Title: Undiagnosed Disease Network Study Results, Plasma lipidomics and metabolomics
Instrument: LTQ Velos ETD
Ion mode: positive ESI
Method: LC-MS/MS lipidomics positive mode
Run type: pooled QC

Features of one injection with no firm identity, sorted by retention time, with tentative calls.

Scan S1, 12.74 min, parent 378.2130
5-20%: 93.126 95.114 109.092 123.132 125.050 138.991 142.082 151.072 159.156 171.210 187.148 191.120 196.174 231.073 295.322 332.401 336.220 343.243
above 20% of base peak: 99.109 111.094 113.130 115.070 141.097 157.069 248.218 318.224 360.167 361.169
Best ion formula, uncertain: C17H32NO8+. A better scan would help confirm this.

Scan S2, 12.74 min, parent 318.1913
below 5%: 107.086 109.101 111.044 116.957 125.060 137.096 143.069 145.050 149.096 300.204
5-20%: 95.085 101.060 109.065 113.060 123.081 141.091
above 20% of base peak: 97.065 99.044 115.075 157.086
Ion C15H28NO6+, likely [M+NH4]+ of C15H24O6; structure open.
Possible structures for C15H24O6 [M+NH4]+ (probability): CC=COC1C(C2COC(C)(C)O2)OC2OC(C)(C)OC21: 0.11 | other: 0.89
Peak assignments: 157.086 C8H13O3+ | 145.050 C6H9O4+ | 141.091 C8H13O2+ | 125.060 C7H9O2+ | 123.081 C8H11O+ | 115.075 C6H11O2+ | 113.060 C6H9O2+ | 111.044 C6H7O2+ | 109.101 C8H13+ | 109.065 C7H9O+ | 107.086 C8H11+ | 101.060 C5H9O2+ | 99.044 C5H7O2+ | 97.065 C6H9O+ | 95.085 C7H11+

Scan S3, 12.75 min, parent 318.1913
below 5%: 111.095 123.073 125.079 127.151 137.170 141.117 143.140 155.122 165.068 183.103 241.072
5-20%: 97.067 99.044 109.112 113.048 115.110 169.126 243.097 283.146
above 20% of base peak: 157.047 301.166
Best ion formula, uncertain: C15H28NO6+. A better scan would help confirm this.
Peak assignments: 301.166 C15H25O6+ (loss of NH3) | 99.044 C5H7O2+

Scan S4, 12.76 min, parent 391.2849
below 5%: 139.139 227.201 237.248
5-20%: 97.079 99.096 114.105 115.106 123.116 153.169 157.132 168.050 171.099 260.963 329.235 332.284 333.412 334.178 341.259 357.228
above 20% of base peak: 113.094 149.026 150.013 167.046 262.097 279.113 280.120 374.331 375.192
Best ion formula, uncertain: C24H39O4+. A better scan would help confirm this. Some main peaks are unassigned, so the spectrum may be mixed.

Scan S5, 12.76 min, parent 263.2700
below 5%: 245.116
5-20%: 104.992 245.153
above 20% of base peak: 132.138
Best ion formula, uncertain: C14H35N2O2+.
Peak assignments: 132.138 C7H18NO+

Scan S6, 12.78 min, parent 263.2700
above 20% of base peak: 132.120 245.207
Best ion formula, uncertain: C14H35N2O2+. A better scan would help confirm this. Some main peaks are unassigned, so the spectrum may be mixed.

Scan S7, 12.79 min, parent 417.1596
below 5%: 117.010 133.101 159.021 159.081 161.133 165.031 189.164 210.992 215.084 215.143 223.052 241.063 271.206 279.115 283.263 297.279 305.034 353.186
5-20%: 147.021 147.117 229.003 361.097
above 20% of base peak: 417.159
Ion C19H31O6P2+, likely [M+H]+ of C19H30O6P2; structure open.
Possible structures for C19H30O6P2 [M+H]+ (probability): CC(C)(C)c1ccc(OP2OCC3(COP(O)OC3)CO2)c(C(C)(C)C)c1: 0.51 | other: 0.49
Peak assignments: 417.159 C19H31O6P2+ precursor | 361.097 C15H23O6P2+ (loss of C4H8) | 305.034 C11H15O6P2+ | 279.115 C15H20O3P+ | 229.003 C5H11O6P2+ | 223.052 C11H12O3P+ | 215.143 C15H19O+ | 215.084 C10H16O3P+ | 210.992 C5H9O5P2+ | 189.164 C14H21+ | 161.133 C12H17+ | 159.081 C11H11O+ | 159.021 C6H8O3P+ | 147.117 C11H15+ | 147.021 C5H8O3P+ | 133.101 C10H13+

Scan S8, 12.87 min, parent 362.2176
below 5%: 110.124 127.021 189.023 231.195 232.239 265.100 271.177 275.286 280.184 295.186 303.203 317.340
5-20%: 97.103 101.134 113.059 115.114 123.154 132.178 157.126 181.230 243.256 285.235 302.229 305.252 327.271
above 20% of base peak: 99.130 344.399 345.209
The ion is C17H32NO7+. A better scan would help confirm this.

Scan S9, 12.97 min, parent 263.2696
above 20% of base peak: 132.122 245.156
Best ion formula, uncertain: C14H35N2O2+. A better scan would help confirm this. Some main peaks are unassigned, so the spectrum may be mixed.

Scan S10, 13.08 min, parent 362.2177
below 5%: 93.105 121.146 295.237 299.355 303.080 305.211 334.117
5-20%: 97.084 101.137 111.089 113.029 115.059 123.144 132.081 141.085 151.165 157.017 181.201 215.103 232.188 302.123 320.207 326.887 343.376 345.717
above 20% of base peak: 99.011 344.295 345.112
The ion is C17H32NO7+. A better scan would help confirm this.

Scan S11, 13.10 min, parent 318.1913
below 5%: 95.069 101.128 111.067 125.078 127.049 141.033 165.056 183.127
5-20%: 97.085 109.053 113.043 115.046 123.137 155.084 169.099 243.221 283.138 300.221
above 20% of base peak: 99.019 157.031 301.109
The ion is C15H28NO6+. A better scan would help confirm this. Some main peaks are unassigned, so the spectrum may be mixed.

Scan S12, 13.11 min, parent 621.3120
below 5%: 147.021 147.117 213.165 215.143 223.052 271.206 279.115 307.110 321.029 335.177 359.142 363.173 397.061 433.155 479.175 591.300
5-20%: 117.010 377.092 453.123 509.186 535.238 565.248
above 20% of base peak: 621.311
Ion C33H51O7P2+, likely [M+H]+ of C33H50O7P2; structure open. A better scan would help confirm this.
Possible structures for C33H50O7P2 [M+H]+ (probability): CC(C)(C)c1ccc(OP2OCC3(CO2)COP(=O)(Oc2ccc(C(C)(C)C)cc2C(C)(C)C)OC3)c(C(C)(C)C)c1: 0.29 | CC(C)(C)c1ccc(OP2(=O)OCC3(CO2)COP(=O)(c2ccc(C(C)(C)C)cc2C(C)(C)C)OC3)c(C(C)(C)C)c1 (in silico): 0.03 | other: 0.68
Peak assignments: 621.311 C33H51O7P2+ precursor | 591.300 C32H49O6P2+ (loss of CH2O) | 565.248 C29H43O7P2+ (loss of C4H8) | 535.238 C28H41O6P2+ (loss of C5H10O) | 509.186 C25H35O7P2+ | 479.175 C24H33O6P2+ | 453.123 C21H27O7P2+ | 433.155 C19H31O7P2+ | 397.061 C17H19O7P2+ | 377.092 C15H23O7P2+ | 363.173 C20H28O4P+ | 359.142 C20H24O4P+ | 335.177 C19H28O3P+ | 321.029 C11H15O7P2+ | 307.110 C16H20O4P+ | 279.115 C15H20O3P+ | 271.206 C19H27O+ | 223.052 C11H12O3P+ | 215.143 C15H19O+ | 147.117 C11H15+ | 147.021 C5H8O3P+

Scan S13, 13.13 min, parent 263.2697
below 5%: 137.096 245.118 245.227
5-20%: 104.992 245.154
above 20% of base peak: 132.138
Best ion formula, uncertain: C14H35N2O2+.
Peak assignments: 132.138 C7H18NO+

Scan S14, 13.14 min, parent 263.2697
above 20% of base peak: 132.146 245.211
Best ion formula, uncertain: C14H35N2O2+. A better scan would help confirm this. Some main peaks are unassigned, so the spectrum may be mixed.

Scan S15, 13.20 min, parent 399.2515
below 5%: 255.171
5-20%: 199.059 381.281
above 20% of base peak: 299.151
The ion is C18H40O7P+. A better scan would help confirm this. Some main peaks are unassigned, so the spectrum may be mixed.

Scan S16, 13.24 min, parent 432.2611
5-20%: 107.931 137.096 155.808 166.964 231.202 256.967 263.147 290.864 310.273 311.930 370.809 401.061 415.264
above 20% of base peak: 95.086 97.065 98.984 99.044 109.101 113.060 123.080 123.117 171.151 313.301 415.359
Small ions: 123.117 C9H15+, 113.060 C6H9O2+, 109.101 C8H13+, 99.044 C5H7O2+, 97.065 C6H9O+, 95.086 C7H11+.

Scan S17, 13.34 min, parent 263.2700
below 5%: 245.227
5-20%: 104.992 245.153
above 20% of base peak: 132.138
Best ion formula, uncertain: C14H35N2O2+.
Peak assignments: 132.138 C7H18NO+

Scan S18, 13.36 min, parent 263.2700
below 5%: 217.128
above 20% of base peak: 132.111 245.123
Best ion formula, uncertain: C14H35N2O2+. A better scan would help confirm this. Some main peaks are unassigned, so the spectrum may be mixed.

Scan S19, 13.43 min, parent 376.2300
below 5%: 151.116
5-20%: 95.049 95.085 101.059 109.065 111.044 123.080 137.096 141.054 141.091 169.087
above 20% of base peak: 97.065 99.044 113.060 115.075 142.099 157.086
Candidate ion formulas, none certain: C16H35NNaO7+, score 0.86. Top candidate: [M+Na]+ of C16H35NO7. Under C16H35NNaO7+: assigned ions: 157.086 C8H13O3+, 141.091 C8H13O2+, 141.054 C7H9O3+, 137.096 C9H13O+, 123.080 C8H11O+, 115.075 C6H11O2+, 113.060 C6H9O2+, 111.044 C6H7O2+, 109.065 C7H9O+, 99.044 C5H7O2+, 97.065 C6H9O+, 95.085 C7H11+, 95.049 C6H7O+.
